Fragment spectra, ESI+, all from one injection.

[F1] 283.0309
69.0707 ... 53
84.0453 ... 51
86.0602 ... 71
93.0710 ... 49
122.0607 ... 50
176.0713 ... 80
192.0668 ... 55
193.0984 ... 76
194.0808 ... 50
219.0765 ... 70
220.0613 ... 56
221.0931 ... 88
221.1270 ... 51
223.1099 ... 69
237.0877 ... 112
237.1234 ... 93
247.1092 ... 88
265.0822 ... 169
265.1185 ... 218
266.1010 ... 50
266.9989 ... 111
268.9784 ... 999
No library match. No confident formula. Low-mass fragments fit 86.0602 C4H8NO+. RT = 1.0 min

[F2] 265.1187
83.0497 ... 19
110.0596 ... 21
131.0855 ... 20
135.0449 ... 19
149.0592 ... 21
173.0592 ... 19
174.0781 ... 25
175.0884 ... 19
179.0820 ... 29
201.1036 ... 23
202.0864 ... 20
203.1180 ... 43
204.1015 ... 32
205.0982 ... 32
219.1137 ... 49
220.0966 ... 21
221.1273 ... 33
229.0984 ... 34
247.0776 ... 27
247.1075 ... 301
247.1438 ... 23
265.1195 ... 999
Main product ions: 229.0984 C13H13N2O2+, 219.1137 C12H15N2O2+, 205.0982 C11H13N2O2+, 203.1180 C12H15N2O+, 201.1036 C12H13N2O+, 179.0820 C9H11N2O2+. The ion is C13H17N2O4+. RT = 1.1 min

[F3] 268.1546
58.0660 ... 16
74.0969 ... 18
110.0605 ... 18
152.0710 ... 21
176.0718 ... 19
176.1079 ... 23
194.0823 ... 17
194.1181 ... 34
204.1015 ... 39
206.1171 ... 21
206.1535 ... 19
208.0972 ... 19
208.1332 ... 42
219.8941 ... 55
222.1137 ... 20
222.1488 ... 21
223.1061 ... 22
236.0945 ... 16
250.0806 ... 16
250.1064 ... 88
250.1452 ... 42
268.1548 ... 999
Main product ions: 250.1452 C14H20NO3+, 208.1332 C12H18NO2+, 194.1181 C11H16NO2+, 176.1079 C11H14NO+. C14H22NO4+; most likely C14H21NO4 as [M+H]+. No structure assigned. RT = 1.2 min

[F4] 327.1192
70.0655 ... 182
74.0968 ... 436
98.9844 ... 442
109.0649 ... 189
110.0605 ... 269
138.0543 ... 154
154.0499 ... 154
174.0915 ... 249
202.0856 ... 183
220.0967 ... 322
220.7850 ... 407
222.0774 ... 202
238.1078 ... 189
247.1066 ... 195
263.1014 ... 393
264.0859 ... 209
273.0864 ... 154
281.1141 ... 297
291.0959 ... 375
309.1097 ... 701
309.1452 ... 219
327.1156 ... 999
Peaks explained: 309.1097 C14H17N2O6+, 281.1141 C13H17N2O5+, 220.0967 C12H14NO3+, 174.0915 C11H12NO+, 110.0605 C6H8NO+, 74.0968 C4H12N+. C14H19N2O7+; most likely C14H18N2O7 as [M+H]+. No structure assigned. Confidence 0.72. RT = 1.0 min.
Structure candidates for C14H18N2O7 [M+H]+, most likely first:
Humilixanthin, O=C(O)C1=CC(=CC=NC(CCCO)C(=O)O)CC(C(=O)O)N1 (0.34)
O=C(O)C1C=CCC2(O)NC3C(=NC12)CC(O)C(O)C3C(=O)O (in silico) (0.03)
other (0.63)

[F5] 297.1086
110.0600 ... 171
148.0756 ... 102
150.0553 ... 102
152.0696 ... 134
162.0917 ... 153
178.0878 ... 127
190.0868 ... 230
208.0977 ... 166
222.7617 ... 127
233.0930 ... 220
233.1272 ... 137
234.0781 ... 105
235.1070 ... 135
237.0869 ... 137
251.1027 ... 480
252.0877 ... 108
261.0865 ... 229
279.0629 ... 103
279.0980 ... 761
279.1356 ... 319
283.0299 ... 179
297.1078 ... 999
Peaks explained: 279.0980 C13H15N2O5+, 251.1027 C12H15N2O4+, 233.0930 C12H13N2O3+, 208.0977 C11H14NO3+, 190.0868 C11H12NO2+, 110.0600 C6H8NO+. C13H17N2O6+; most likely C13H16N2O6 as [M+H]+. No structure assigned. Confidence 0.81. RT = 1.1 min.
Structure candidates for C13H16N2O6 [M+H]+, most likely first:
Cc1ncc(CO)c(C=NC(CCC(=O)O)C(=O)O)c1O (0.20)
other (0.80)

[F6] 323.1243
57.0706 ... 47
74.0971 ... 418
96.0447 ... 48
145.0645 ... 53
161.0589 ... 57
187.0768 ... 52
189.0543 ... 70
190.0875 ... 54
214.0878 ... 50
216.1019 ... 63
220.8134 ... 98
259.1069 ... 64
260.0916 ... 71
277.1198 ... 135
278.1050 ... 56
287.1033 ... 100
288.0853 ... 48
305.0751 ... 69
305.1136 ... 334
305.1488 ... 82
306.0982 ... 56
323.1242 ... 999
Assigned ions: 305.1136 C15H17N2O5+, 74.0971 C4H12N+. Tentative composition C15H19N2O6+. Confidence 0.55. RT = 1.0 min

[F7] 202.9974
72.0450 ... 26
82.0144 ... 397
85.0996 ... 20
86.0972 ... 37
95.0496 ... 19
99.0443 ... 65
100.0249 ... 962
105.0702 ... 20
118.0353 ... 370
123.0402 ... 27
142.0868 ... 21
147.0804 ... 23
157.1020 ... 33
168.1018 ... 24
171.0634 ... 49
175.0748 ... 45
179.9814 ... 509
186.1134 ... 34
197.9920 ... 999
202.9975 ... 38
Probably not a sample metabolite as such: magnesium adduct ion, MgC4H7N2O4S+. Confidence 0.50. RT = 1.1 min

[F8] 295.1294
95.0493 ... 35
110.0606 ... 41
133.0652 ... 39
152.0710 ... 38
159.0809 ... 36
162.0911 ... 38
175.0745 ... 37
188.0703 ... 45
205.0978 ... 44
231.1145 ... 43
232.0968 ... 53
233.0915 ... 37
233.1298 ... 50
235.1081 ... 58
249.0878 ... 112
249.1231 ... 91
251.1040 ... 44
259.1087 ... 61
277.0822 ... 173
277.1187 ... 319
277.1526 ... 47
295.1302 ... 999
Main product ions: 277.1187 C14H17N2O4+, 259.1087 C14H15N2O3+, 249.0878 C12H13N2O4+, 235.1081 C12H15N2O3+. C14H19N2O5+; most likely C14H18N2O5 as [M+H]+. No structure assigned. Confidence 0.85. RT = 1.0 min

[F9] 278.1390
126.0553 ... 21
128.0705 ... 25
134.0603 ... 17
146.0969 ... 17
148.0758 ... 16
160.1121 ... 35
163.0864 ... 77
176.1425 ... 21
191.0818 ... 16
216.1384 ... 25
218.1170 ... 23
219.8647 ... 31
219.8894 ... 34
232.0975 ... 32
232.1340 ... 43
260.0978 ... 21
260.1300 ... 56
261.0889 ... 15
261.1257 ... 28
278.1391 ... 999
Assigned ions: 260.1300 C15H18NO3+, 232.1340 C14H18NO2+, 160.1121 C11H14N+. C15H20NO4+; most likely C15H19NO4 as [M+H]+. No structure assigned. Confidence 0.72. RT = 1.1 min

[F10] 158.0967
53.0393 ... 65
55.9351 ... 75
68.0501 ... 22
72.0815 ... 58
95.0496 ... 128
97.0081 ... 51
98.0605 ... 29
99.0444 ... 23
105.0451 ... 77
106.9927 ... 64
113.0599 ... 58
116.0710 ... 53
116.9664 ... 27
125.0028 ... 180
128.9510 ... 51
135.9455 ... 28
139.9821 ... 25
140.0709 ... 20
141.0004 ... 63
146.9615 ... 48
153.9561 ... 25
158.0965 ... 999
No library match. No confident formula. RT = 1.1 min

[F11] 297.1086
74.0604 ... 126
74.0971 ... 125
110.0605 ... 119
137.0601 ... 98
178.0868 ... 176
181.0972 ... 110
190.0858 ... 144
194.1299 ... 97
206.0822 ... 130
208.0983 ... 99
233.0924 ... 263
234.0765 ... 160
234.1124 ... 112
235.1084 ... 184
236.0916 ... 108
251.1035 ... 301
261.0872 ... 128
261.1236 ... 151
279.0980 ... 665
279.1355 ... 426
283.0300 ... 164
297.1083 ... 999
Fragments: 279.0980 C13H15N2O5+, 251.1035 C12H15N2O4+, 235.1084 C12H15N2O3+, 234.0765 C12H12NO4+, 233.0924 C12H13N2O3+, 178.0868 C10H12NO2+. C13H17N2O6+; most likely C13H16N2O6 as [M+H]+. No structure assigned. Confidence 0.76. RT = 1.0 min.
Structure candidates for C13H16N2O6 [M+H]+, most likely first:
O=C(O)CCCN=CC=C1C=C(C(=O)O)NC(C(=O)O)C1 (0.13)
O=C(O)CCC(N=CC=C1C=C(C(=O)O)NCC1)C(=O)O (0.04)
Cc1ncc(CO)c(C=NC(CCC(=O)O)C(=O)O)c1O (0.04)
other (0.79)

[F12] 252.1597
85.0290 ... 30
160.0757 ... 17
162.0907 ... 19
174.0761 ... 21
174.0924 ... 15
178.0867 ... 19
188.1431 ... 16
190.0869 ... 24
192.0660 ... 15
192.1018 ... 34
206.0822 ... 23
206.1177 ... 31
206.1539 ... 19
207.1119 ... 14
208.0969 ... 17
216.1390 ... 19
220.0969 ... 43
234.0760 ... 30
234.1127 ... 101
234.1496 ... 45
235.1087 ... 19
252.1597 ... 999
Fragment formulas: 234.1496 C14H20NO2+, 206.1177 C12H16NO2+, 192.1018 C11H14NO2+. Tentative composition C14H22NO3+. RT = 1.1 min

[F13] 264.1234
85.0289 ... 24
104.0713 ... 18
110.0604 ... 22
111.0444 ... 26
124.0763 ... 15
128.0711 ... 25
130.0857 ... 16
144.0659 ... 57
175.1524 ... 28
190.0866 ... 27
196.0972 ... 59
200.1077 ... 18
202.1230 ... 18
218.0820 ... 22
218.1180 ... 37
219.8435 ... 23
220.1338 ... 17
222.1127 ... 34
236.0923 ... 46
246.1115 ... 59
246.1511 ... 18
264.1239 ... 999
Fragment formulas: 236.0923 C12H14NO4+, 222.1127 C12H16NO3+, 218.1180 C13H16NO2+, 196.0972 C10H14NO3+, 190.0866 C11H12NO2+, 144.0659 C6H10NO3+. C14H18NO4+; most likely C14H17NO4 as [M+H]+. No structure assigned. Confidence 0.71. RT = 1.1 min

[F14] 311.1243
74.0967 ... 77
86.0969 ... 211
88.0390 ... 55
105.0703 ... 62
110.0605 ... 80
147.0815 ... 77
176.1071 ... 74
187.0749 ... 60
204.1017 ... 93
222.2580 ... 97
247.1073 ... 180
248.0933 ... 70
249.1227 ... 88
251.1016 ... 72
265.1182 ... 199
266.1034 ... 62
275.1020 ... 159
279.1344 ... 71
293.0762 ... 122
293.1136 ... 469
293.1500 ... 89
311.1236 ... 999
Fragments: 293.1136 C14H17N2O5+, 265.1182 C13H17N2O4+, 204.1017 C12H14NO2+, 110.0605 C6H8NO+, 86.0969 C5H12N+, 74.0967 C4H12N+. C14H19N2O6+; most likely C14H18N2O6 as [M+H]+. No structure assigned. Class: Carboxylic acids and derivatives. Confidence 0.83. RT = 1.0 min

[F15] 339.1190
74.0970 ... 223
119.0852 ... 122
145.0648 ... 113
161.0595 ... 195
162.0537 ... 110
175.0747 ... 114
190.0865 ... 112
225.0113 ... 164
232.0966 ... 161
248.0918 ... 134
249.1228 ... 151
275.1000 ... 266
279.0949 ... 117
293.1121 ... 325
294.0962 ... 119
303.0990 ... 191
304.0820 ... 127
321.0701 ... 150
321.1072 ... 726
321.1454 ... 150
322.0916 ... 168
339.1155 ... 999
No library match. No confident formula. Precursor loses H2O + NH3 to 304.0820, 2 H2O to 303.0990. Low-mass fragments fit 74.0970 C4H12N+. RT = 1.2 min

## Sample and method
Source given for the study: environmental samples
Acquired on: Q Exactive HF
Study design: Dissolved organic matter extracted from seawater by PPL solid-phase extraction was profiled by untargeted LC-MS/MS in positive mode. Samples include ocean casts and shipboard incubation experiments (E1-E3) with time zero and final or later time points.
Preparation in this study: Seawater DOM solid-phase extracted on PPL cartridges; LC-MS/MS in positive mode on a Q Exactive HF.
Setting: ocean cast 12
Extract: PPL solid-phase extraction
Material: seawater dissolved organic matter
Method: LC-MS/MS positive mode, Q Exactive HF
Dataset: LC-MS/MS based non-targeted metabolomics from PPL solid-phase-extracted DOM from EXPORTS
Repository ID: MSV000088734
